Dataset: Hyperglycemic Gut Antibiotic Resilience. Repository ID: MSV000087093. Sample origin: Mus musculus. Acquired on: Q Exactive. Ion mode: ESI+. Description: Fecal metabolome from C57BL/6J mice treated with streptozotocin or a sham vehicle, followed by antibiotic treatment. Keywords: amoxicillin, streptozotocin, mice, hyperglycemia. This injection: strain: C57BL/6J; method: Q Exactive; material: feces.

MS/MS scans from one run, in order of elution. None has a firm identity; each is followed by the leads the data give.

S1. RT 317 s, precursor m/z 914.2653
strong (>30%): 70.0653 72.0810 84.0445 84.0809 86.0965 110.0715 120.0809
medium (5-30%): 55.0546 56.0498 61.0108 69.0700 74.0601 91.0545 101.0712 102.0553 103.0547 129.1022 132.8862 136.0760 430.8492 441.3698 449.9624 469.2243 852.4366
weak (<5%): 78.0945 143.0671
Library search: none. No confident formula. Fragments with one fitting formula: 136.0760 C8H10NO+, 120.0809 C8H10N+, 103.0547 C8H7+, 102.0553 C4H8NO2+, 101.0712 C4H9N2O+, 91.0545 C7H7+, 86.0965 C5H12N+, 84.0809 C5H10N+, 84.0445 C4H6NO+, 74.0601 C3H8NO+, 72.0810 C4H10N+, 70.0653 C4H8N+, 69.0700 C5H9+, 56.0498 C3H6N+, 55.0546 C4H7+. Commonly read as 136.0760 (tyrosine immonium), 120.0809 (phenylalanine immonium), 86.0965 (leucine or isoleucine immonium), though other structures fit.

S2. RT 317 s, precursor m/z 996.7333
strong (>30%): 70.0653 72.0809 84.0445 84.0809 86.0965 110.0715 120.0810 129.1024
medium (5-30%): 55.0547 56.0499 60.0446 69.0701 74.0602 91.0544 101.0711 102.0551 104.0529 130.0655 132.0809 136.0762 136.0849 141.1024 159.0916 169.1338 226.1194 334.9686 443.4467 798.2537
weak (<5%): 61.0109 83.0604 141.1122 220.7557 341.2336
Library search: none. No confident formula. Fragments with one fitting formula: 159.0916 C10H11N2+, 136.0762 C8H10NO+, 132.0809 C9H10N+, 130.0655 C9H8N+, 120.0810 C8H10N+, 102.0551 C4H8NO2+, 101.0711 C4H9N2O+, 91.0544 C7H7+, 86.0965 C5H12N+, 84.0809 C5H10N+, 84.0445 C4H6NO+, 74.0602 C3H8NO+, 72.0809 C4H10N+, 70.0653 C4H8N+, 69.0701 C5H9+, 60.0446 C2H6NO+, 56.0499 C3H6N+, 55.0547 C4H7+. Commonly read as 136.0762 (tyrosine immonium), 120.0810 (phenylalanine immonium), 86.0965 (leucine or isoleucine immonium), though other structures fit.

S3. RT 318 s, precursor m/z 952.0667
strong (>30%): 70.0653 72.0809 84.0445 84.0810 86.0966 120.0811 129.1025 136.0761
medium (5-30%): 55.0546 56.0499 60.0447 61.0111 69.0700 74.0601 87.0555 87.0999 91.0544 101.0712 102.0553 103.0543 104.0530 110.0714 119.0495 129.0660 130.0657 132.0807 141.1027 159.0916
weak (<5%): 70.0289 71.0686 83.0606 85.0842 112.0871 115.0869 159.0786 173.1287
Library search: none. No confident formula. Fragments with one fitting formula: 159.0916 C10H11N2+, 141.1027 C7H13N2O+, 136.0761 C8H10NO+, 132.0807 C9H10N+, 130.0657 C9H8N+, 129.0660 C5H9N2O2+, 120.0811 C8H10N+, 103.0543 C8H7+, 102.0553 C4H8NO2+, 101.0712 C4H9N2O+, 91.0544 C7H7+, 87.0555 C3H7N2O+, 86.0966 C5H12N+, 84.0810 C5H10N+, 84.0445 C4H6NO+, 74.0601 C3H8NO+, 72.0809 C4H10N+, 70.0653 C4H8N+, 69.0700 C5H9+, 60.0447 C2H6NO+, 56.0499 C3H6N+, 55.0546 C4H7+. Commonly read as 159.0916 (tryptophan immonium), 136.0761 (tyrosine immonium), 120.0811 (phenylalanine immonium), though other structures fit.

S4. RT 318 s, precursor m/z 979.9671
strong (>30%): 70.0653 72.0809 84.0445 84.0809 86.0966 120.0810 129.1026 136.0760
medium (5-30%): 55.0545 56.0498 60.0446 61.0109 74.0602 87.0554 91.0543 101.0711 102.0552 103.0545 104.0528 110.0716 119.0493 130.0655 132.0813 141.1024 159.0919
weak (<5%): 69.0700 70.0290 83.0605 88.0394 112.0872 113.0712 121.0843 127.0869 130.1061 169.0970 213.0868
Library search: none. No confident formula. Fragments with one fitting formula: 159.0919 C10H11N2+, 136.0760 C8H10NO+, 132.0813 C9H10N+, 130.0655 C9H8N+, 129.1026 C6H13N2O+, 120.0810 C8H10N+, 103.0545 C8H7+, 102.0552 C4H8NO2+, 101.0711 C4H9N2O+, 91.0543 C7H7+, 87.0554 C3H7N2O+, 86.0966 C5H12N+, 84.0809 C5H10N+, 84.0445 C4H6NO+, 74.0602 C3H8NO+, 72.0809 C4H10N+, 70.0653 C4H8N+, 60.0446 C2H6NO+, 56.0498 C3H6N+, 55.0545 C4H7+. Commonly read as 159.0919 (tryptophan immonium), 136.0760 (tyrosine immonium), 120.0810 (phenylalanine immonium), though other structures fit.

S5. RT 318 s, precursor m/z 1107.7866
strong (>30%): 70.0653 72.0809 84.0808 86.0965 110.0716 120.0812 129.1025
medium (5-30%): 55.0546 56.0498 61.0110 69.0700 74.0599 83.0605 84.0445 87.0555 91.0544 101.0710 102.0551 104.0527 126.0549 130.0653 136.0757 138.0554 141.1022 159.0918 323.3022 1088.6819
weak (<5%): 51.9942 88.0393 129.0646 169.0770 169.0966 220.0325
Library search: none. No confident formula. Fragments with one fitting formula: 159.0918 C10H11N2+, 138.0554 C7H8NO2+, 130.0653 C9H8N+, 129.1025 C6H13N2O+, 120.0812 C8H10N+, 102.0551 C4H8NO2+, 101.0710 C4H9N2O+, 91.0544 C7H7+, 87.0555 C3H7N2O+, 86.0965 C5H12N+, 84.0808 C5H10N+, 84.0445 C4H6NO+, 83.0605 C4H7N2+, 74.0599 C3H8NO+, 72.0809 C4H10N+, 70.0653 C4H8N+, 69.0700 C5H9+, 56.0498 C3H6N+, 55.0546 C4H7+. Commonly read as 120.0812 (phenylalanine immonium), 86.0965 (leucine or isoleucine immonium), 84.0808 (lysine or pipecolate immonium), though other structures fit.

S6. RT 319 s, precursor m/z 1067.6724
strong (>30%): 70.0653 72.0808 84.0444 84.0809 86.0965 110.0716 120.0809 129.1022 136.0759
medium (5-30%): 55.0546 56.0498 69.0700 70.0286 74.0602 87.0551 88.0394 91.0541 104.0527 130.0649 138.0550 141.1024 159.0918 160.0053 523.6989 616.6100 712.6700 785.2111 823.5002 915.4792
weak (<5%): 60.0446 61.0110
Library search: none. No confident formula. Fragments with one fitting formula: 159.0918 C10H11N2+, 130.0649 C9H8N+, 120.0809 C8H10N+, 91.0541 C7H7+, 88.0394 C3H6NO2+, 87.0551 C3H7N2O+, 86.0965 C5H12N+, 84.0809 C5H10N+, 84.0444 C4H6NO+, 74.0602 C3H8NO+, 72.0808 C4H10N+, 70.0653 C4H8N+, 70.0286 C3H4NO+, 69.0700 C5H9+, 56.0498 C3H6N+, 55.0546 C4H7+. Commonly read as 159.0918 (tryptophan immonium), 120.0809 (phenylalanine immonium), 86.0965 (leucine or isoleucine immonium), though other structures fit.

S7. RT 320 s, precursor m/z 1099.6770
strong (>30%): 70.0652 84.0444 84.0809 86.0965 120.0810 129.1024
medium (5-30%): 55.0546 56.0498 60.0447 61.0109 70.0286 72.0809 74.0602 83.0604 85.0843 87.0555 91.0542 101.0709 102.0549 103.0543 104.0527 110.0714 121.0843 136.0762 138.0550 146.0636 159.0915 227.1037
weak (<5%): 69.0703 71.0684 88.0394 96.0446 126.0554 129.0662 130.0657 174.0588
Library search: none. No confident formula. Fragments with one fitting formula: 159.0915 C10H11N2+, 136.0762 C8H10NO+, 120.0810 C8H10N+, 103.0543 C8H7+, 102.0549 C4H8NO2+, 101.0709 C4H9N2O+, 91.0542 C7H7+, 87.0555 C3H7N2O+, 86.0965 C5H12N+, 84.0809 C5H10N+, 84.0444 C4H6NO+, 83.0604 C4H7N2+, 74.0602 C3H8NO+, 72.0809 C4H10N+, 70.0652 C4H8N+, 70.0286 C3H4NO+, 60.0447 C2H6NO+, 56.0498 C3H6N+, 55.0546 C4H7+. Commonly read as 136.0762 (tyrosine immonium), 120.0810 (phenylalanine immonium), 86.0965 (leucine or isoleucine immonium), though other structures fit.

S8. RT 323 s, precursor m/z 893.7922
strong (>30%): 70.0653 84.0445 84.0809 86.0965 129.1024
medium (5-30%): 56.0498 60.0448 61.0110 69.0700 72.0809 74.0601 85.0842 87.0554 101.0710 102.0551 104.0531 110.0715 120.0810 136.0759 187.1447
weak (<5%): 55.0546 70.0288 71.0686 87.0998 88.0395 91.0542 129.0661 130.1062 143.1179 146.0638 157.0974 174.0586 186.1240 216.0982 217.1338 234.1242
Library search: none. No confident formula. Fragments with one fitting formula: 136.0759 C8H10NO+, 120.0810 C8H10N+, 102.0551 C4H8NO2+, 101.0710 C4H9N2O+, 87.0554 C3H7N2O+, 86.0965 C5H12N+, 84.0809 C5H10N+, 84.0445 C4H6NO+, 74.0601 C3H8NO+, 72.0809 C4H10N+, 70.0653 C4H8N+, 69.0700 C5H9+, 60.0448 C2H6NO+, 56.0498 C3H6N+. Commonly read as 120.0810 (phenylalanine immonium), 86.0965 (leucine or isoleucine immonium), 84.0809 (lysine or pipecolate immonium), though other structures fit.
